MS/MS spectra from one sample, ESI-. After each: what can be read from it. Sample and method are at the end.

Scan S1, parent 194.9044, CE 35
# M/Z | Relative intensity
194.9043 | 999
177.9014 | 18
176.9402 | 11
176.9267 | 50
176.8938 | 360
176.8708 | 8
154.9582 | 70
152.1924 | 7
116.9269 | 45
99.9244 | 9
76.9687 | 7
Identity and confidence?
Reads as inorganic or metal-containing ion. Observed at 18.3 min.

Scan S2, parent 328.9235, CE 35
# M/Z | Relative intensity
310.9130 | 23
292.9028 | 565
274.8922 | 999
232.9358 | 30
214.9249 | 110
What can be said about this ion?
Reads as inorganic or metal-containing ion. Observed at 18.4 min.

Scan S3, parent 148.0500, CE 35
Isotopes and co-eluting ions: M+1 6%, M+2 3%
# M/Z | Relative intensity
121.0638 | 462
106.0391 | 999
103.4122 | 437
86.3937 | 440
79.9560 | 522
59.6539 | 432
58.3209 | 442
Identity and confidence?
The ion is C7H6N3O-. A better scan would help confirm this. Much of the strong signal is not assigned to this ion. Observed at 18.5 min.

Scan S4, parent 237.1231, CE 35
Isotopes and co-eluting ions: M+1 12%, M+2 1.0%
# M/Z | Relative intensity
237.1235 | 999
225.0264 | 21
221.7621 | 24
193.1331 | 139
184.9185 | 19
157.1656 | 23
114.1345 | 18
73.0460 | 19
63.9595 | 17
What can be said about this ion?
The ion is C12H17N2O3-. A better scan would help confirm this. Observed at 18.5 min.

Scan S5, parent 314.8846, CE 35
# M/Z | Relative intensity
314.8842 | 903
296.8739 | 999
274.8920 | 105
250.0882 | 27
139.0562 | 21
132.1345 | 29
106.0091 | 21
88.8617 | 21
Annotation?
Reads as inorganic or metal-containing ion. Observed at 18.6 min.

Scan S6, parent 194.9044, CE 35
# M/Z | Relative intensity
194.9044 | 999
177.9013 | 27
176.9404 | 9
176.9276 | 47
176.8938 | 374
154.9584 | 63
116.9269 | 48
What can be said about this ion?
Reads as inorganic or metal-containing ion. Observed at 18.8 min.

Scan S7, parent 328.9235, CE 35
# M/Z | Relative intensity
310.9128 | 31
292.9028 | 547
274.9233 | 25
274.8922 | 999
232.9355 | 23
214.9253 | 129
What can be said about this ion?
Reads as inorganic or metal-containing ion. Observed at 18.8 min.

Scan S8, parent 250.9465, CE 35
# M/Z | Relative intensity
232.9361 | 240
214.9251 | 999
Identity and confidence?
Reads as inorganic or metal-containing ion. Observed at 18.9 min.

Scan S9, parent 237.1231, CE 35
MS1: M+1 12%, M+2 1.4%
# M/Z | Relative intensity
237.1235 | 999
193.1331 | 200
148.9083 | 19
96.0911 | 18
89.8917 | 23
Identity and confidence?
Best ion formula, uncertain: C12H17N2O3-. A better scan would help confirm this. Observed at 18.9 min.

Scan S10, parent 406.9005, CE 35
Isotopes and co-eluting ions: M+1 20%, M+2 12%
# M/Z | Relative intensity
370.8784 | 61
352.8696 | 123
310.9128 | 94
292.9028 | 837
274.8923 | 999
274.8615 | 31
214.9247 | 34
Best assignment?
Reads as inorganic or metal-containing ion. Observed at 19.0 min.

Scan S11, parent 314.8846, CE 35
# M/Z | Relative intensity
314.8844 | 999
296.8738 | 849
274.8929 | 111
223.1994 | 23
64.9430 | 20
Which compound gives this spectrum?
Reads as inorganic or metal-containing ion. Observed at 19.0 min.

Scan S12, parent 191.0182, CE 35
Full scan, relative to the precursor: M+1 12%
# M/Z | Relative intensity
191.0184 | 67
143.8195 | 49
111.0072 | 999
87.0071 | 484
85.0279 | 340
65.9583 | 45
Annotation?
The ion is C6H7O7-. A better scan would help confirm this. Much of the strong signal is not assigned to this ion. Observed at 19.1 min.

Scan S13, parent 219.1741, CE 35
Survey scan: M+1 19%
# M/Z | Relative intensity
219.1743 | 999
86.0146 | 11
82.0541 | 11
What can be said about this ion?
Best ion formula, uncertain: C15H23O-. A better scan would help confirm this. Observed at 19.1 min.

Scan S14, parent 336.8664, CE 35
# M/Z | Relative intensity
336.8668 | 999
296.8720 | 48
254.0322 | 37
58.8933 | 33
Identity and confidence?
Reads as inorganic or metal-containing ion. A better scan would help confirm this. Observed at 19.2 min.

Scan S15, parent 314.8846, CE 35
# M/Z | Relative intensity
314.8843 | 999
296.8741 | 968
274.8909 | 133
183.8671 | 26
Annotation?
Reads as inorganic or metal-containing ion. Observed at 19.5 min.

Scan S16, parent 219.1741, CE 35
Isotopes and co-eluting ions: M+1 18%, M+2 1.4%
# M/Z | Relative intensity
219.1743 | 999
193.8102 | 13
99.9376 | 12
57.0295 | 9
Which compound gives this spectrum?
Best ion formula, uncertain: C15H23O-. Observed at 19.6 min.

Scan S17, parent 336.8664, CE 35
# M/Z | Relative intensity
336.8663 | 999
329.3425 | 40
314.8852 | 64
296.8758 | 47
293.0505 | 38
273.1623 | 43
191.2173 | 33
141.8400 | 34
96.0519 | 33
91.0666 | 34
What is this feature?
Reads as inorganic or metal-containing ion. A better scan would help confirm this. Observed at 19.6 min.

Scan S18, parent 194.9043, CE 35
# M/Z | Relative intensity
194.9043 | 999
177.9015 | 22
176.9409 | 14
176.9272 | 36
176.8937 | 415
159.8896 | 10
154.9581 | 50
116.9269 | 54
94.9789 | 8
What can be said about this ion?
Reads as inorganic or metal-containing ion. Observed at 19.7 min.

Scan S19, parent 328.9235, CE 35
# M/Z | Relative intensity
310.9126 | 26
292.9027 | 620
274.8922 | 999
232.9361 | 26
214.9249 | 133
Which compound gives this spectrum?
Reads as inorganic or metal-containing ion. Observed at 19.8 min.

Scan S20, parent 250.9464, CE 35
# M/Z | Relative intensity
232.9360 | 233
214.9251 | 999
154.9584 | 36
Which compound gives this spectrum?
Reads as inorganic or metal-containing ion. Observed at 19.8 min.

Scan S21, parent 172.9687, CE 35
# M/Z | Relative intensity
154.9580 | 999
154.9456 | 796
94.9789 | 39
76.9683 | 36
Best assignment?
Reads as inorganic or metal-containing ion. The spectrum may be mixed. Observed at 19.8 min.

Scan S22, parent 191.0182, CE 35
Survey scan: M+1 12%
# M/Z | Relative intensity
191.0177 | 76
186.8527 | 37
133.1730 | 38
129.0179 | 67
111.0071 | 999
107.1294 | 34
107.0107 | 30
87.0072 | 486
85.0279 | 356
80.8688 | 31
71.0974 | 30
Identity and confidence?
The ion is C6H7O7-. A better scan would help confirm this. Much of the strong signal is not assigned to this ion. Observed at 19.9 min.

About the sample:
Sample origin: Mus musculus
MS platform: Thermo Q Exactive Orbitrap
Study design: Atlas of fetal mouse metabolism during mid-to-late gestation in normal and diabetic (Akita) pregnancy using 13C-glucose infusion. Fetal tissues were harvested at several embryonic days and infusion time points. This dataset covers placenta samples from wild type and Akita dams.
Genotype: Akita (diabetic dam)
Method: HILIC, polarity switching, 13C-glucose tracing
Material: placenta
Sample: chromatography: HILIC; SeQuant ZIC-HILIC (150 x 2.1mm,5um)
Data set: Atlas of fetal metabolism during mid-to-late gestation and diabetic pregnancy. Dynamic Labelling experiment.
